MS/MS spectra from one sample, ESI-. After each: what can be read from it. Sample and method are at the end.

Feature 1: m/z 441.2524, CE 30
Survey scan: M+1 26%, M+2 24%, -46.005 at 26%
441.2529 (999, C20H41O8S- (precursor)), 425.0762 (7), 358.8909 (7), 96.9591 (39, HO4S-), 80.9641 (6, HO3S-)
Tentative composition C20H41O8S-. Another ion of the same compound would help confirm this. Retention 0.5 min.

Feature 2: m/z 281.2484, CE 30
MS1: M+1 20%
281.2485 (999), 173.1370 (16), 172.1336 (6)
Composition C18H33O2-; not identified further. Possibly formed in the source. Retention 0.5 min.

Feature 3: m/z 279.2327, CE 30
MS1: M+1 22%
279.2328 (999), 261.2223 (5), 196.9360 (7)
Composition C18H31O2-; not identified further. A better scan would help confirm this. Retention 0.6 min.

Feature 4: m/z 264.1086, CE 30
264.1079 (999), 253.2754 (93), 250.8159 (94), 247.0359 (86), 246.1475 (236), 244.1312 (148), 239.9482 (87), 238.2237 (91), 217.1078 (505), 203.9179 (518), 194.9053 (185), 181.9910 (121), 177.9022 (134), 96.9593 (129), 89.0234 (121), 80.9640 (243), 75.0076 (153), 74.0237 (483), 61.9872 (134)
No formula scored well. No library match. The spectrum may be mixed. Retention 0.8 min.

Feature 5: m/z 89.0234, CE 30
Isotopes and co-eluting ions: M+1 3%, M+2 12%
89.0234 (999, C3H5O3- (precursor)), 87.0077 (16), 85.8915 (5), 71.0127 (24, C3H3O2- (loss of H2O)), 62.0025 (8), 60.9920 (5, CHO3- (loss of C2H4))
C3H5O3-; most likely C3H6O3 as [M-H]-. No structure assigned. Retention 0.8 min.
Structure candidates for C3H6O3 [M-H]-, most likely first: Dihydroxyacetone, O=C(CO)CO 18%; Lactic acid, CC(O)C(=O)O 7%; 1,1-dihydroxypropan-2-one, CC(=O)C(O)O 5%; Glyceraldehyde, O=CC(O)CO 4%; other 66%

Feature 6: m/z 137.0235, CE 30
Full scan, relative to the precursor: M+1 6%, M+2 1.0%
137.0235 (719, C7H5O3- (precursor)), 94.9796 (41), 93.0336 (999, C6H5O- (loss of CO2))
C7H5O3-; most likely C7H6O3 as [M-H]-. No structure assigned. Class: Benzene and substituted derivatives. Retention 0.8 min.
Structure candidates for C7H6O3 [M-H]-, most likely first: Salicylic acid, O=C(O)c1ccccc1O 30%; 4-Hydroxybenzoic acid, O=C(O)c1ccc(O)cc1 7%; 3,4-Dihydroxybenzaldehyde, O=Cc1ccc(O)c(O)c1 4%; other 59%

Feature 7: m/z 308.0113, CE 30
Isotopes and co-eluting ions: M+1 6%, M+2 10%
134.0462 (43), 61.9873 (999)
Reads as inorganic or metal-containing ion. Retention 1.0 min.

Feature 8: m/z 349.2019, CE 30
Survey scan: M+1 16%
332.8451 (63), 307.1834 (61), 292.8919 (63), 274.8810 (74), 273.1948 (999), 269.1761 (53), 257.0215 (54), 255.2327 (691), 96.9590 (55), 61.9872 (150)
Tentative composition C20H29O5-. A better scan would help confirm this. Much of the strong signal is not assigned to this ion. Retention 1.1 min.

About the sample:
Organism: Mus musculus
Acquired on: Thermo Q Exactive HF-X Orbitrap
Preparation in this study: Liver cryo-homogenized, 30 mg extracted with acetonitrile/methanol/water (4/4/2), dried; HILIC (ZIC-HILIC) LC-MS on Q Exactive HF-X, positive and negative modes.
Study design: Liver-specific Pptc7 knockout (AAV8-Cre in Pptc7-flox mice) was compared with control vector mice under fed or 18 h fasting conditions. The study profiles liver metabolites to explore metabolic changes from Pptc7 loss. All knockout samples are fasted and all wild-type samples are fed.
Extract: acetonitrile/methanol/water 4/4/2
Genotype: wild type
Method: HILIC negative mode
Treatment: fed (control)
Material: Liver
Study: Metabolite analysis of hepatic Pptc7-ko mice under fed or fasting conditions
